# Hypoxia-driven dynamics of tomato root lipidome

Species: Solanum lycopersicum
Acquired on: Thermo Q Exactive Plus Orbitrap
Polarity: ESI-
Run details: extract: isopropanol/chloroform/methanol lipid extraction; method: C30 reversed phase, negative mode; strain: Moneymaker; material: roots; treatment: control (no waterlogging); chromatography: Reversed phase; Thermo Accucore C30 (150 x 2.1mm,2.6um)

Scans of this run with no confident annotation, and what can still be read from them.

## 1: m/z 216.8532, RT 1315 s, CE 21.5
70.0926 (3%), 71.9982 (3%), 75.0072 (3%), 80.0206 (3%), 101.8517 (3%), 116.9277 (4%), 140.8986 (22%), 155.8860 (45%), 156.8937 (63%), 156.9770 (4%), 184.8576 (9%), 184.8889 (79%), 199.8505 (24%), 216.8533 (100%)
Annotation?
Reads as inorganic or metal-containing ion. Confidence 0.80. The spectrum may be mixed.

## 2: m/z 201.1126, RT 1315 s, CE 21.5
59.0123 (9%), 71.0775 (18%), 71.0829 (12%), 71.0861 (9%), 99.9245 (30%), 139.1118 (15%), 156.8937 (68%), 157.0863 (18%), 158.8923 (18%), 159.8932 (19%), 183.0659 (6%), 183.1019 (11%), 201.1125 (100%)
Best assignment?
Ion formula C10H17O4-; adduct and structure open. The spectrum may be mixed.

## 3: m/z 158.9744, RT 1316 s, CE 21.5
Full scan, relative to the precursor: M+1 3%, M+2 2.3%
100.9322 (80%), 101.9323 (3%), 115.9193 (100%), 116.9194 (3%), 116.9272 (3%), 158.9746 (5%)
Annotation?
Reads as inorganic or metal-containing ion. Confidence 0.80.

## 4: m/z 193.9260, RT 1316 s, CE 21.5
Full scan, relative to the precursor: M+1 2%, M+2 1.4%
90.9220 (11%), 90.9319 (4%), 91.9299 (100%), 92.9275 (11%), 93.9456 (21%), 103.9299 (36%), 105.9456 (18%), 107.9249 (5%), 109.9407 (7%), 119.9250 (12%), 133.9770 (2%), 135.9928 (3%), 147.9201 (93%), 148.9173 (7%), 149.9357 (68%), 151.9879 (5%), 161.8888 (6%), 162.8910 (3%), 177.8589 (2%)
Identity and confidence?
Reads as inorganic or metal-containing ion. Confidence 0.80.

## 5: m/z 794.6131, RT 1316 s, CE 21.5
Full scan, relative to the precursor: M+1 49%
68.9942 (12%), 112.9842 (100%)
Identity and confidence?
Ion formula probably C44H85NNaO9-. Another ion of the same compound would help confirm this.

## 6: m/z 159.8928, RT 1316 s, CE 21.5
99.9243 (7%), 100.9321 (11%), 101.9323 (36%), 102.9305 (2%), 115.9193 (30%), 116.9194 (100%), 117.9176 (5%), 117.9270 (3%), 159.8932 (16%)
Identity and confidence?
Reads as inorganic or metal-containing ion. Confidence 0.80. The spectrum may be mixed.

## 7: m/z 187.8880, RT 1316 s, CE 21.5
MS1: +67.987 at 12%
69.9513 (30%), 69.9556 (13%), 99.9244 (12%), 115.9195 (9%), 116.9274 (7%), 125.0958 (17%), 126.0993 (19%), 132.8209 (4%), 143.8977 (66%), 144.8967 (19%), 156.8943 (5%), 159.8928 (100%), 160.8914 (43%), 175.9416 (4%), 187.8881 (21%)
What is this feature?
Reads as inorganic or metal-containing ion. Confidence 0.80.

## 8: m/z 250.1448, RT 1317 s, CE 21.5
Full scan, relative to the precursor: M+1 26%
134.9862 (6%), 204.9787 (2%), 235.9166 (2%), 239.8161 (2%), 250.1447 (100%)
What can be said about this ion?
Reads as inorganic or metal-containing ion. This scan alone may not settle the call. Confidence 0.78.

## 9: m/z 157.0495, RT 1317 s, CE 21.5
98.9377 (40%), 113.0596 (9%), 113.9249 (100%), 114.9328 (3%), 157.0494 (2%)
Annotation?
Reads as inorganic or metal-containing ion. Confidence 0.80. The spectrum may be mixed.

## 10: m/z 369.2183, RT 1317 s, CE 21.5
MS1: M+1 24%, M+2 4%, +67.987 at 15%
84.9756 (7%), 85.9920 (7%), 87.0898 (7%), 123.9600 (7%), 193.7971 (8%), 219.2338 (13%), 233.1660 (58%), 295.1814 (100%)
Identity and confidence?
Ion formula probably C22H29N2O3-. Confidence 0.68.
Annotated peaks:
  295.1814 C19H23N2O- (loss of C3H6O2)
  233.1660 C14H21N2O- (loss of C8H8O2)

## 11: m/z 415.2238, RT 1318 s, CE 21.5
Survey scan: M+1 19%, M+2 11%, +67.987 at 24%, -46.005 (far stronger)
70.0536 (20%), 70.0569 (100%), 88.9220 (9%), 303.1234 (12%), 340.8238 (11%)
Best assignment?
Ion formula probably C23H31N2O5-. Another ion of the same compound would help confirm this. Much of the strong signal is not assigned to this ion.

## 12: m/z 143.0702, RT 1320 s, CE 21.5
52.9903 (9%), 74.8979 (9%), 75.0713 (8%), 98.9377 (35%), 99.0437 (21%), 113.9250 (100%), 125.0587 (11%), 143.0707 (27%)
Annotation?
Reads as inorganic or metal-containing ion. This scan alone may not settle the call. Confidence 0.78. The spectrum may be mixed.

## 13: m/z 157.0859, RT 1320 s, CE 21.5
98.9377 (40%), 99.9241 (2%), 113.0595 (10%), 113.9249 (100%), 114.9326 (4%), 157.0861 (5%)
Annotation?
Reads as inorganic or metal-containing ion. Confidence 0.80. The spectrum may be mixed.

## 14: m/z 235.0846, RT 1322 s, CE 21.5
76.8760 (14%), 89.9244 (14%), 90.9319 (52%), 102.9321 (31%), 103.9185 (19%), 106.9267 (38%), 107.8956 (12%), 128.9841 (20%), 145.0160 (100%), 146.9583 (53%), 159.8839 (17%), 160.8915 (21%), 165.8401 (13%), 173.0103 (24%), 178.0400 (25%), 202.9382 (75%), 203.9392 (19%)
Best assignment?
Reads as inorganic or metal-containing ion. This scan alone may not settle the call. Confidence 0.78.

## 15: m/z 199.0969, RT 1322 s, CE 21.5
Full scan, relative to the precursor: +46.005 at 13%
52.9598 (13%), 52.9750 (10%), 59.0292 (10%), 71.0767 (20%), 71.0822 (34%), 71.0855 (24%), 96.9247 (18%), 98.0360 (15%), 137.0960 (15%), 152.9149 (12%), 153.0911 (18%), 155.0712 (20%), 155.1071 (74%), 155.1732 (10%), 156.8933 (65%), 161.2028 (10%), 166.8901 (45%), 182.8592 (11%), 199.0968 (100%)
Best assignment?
Losses from the precursor: CO2 to 155.1071, CH2O2 to 153.0911.

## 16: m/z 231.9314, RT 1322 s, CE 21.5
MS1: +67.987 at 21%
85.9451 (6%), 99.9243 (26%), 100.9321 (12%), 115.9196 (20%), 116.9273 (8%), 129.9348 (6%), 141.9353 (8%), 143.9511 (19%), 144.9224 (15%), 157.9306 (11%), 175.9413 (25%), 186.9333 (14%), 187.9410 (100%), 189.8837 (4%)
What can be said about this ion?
Reads as inorganic or metal-containing ion. Confidence 0.80.

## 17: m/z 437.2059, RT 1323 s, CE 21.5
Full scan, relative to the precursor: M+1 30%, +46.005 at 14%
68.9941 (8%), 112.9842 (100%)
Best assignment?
Ion formula probably C23H30N2NaO5-. Another ion of the same compound would help confirm this.

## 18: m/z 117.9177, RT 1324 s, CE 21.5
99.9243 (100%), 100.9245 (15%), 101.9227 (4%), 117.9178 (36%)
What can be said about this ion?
Reads as inorganic or metal-containing ion. This scan alone may not settle the call. Confidence 0.78. The spectrum may be mixed.

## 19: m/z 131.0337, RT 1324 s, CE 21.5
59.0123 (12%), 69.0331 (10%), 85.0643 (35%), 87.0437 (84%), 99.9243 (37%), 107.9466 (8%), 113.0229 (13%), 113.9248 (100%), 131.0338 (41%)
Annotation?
Losses from the precursor: CO2 to 87.0437. The spectrum may be mixed.

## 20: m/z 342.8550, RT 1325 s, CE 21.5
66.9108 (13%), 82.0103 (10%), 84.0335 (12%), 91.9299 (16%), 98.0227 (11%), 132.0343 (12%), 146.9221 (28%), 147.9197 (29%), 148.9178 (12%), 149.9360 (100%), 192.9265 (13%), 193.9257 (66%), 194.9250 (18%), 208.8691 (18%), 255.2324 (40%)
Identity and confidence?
Reads as inorganic or metal-containing ion. Confidence 0.80.

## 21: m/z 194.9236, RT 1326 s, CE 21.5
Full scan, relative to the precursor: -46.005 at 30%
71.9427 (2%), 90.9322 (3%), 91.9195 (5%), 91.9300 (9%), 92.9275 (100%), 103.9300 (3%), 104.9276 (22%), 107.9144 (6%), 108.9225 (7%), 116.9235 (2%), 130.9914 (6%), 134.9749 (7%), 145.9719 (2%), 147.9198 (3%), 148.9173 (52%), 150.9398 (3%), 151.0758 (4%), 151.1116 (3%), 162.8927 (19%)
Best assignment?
Reads as inorganic or metal-containing ion. Confidence 0.80.

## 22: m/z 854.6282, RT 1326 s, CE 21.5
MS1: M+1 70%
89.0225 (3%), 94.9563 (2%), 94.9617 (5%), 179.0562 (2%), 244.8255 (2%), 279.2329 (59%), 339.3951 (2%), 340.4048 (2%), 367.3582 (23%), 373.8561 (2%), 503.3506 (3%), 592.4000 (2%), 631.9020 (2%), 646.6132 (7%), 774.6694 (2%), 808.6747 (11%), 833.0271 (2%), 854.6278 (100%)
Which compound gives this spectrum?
Ion formula probably C48H89NO9P-. Confidence 0.66.
Annotated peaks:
  854.6278 C48H89NO9P- precursor
  646.6132 C42H80NO3-
  503.3506 C27H52O6P-
  367.3582 C24H47O2-
  279.2329 C18H31O2-
